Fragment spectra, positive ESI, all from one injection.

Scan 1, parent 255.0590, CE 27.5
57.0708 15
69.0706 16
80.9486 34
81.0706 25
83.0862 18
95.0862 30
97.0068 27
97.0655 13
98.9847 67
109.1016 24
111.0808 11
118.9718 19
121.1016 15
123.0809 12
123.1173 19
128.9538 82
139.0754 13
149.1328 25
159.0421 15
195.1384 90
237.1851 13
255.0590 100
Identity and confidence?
Formula: undetermined. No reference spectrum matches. The spectrum may be mixed. Elutes at 12.2 min.

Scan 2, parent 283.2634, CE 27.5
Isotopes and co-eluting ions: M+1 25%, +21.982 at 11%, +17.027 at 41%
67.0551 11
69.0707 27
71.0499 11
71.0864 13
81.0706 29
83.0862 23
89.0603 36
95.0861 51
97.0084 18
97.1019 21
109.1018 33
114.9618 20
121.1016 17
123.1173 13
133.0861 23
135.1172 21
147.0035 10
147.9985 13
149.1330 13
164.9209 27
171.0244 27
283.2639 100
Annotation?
C18H35O2+; most likely C18H34O2 as [M+H]+. No structure assigned. Confidence 0.77. Elutes at 12.2 min.
Peak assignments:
- 67.0551 C5H7+
- 69.0707 C5H9+
- 71.0499 C4H7O+
- 71.0864 C5H11+
- 81.0706 C6H9+
- 83.0862 C6H11+
- 95.0861 C7H11+
- 97.1019 C7H13+
- 109.1018 C8H13+
- 121.1016 C9H13+
- 123.1173 C9H15+
- 135.1172 C10H15+
- 149.1330 C11H17+
- 283.2639 C18H35O2+ (precursor)

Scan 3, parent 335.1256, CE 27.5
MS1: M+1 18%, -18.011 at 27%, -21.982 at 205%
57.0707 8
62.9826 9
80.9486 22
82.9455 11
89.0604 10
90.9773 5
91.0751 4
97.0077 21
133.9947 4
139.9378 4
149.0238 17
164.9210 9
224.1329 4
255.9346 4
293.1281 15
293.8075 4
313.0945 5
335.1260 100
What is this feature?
The ion is C19H20NaO4+. This ion alone may not settle the call. Elutes at 12.2 min.

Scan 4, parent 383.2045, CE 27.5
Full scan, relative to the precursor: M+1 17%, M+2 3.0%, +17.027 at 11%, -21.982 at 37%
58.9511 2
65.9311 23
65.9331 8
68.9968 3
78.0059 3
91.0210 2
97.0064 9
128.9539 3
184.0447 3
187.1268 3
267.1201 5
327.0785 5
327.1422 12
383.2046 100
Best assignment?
The ion is C18H32NaO7+. This scan alone may not settle the call. Elutes at 12.2 min.

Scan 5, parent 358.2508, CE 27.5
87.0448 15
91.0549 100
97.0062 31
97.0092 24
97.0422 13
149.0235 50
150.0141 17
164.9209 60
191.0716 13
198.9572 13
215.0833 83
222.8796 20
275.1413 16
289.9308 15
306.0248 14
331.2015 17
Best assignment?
Small ions: 149.0235 C8H5O3+, 91.0549 C7H7+, 87.0448 C4H7O2+. Formula: undetermined. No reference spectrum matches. The spectrum may be mixed. Elutes at 12.2 min.

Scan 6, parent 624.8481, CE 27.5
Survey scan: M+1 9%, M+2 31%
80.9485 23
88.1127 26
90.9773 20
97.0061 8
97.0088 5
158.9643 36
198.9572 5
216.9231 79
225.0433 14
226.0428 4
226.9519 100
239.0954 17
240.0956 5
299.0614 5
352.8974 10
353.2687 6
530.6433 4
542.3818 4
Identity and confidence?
Likely inorganic or metal-containing ion. Confidence 0.80. Elutes at 12.3 min.

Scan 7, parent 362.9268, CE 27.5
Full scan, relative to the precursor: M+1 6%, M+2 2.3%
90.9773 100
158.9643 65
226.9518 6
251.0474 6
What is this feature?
Probably not a sample metabolite as such: salt cluster ion, C5H5O10Na6+. Confidence 0.94. Elutes at 12.3 min.

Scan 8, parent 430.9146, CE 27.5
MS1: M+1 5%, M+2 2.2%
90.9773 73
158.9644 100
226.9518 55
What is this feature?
Probably not a sample metabolite as such: salt cluster ion, C6H6O12Na7+. Confidence 0.84. Elutes at 12.3 min.

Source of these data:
Organism: Homo sapiens
Mass spectrometer: Thermo Q Exactive Orbitrap
Sample metadata: time: day 19; method: hexane phase; reversed phase C18; positive mode; treatment: adipogenic differentiation cocktail; extract: hexane phase; material: Adipocyte spheroids; strain: TERT-hWA
Study: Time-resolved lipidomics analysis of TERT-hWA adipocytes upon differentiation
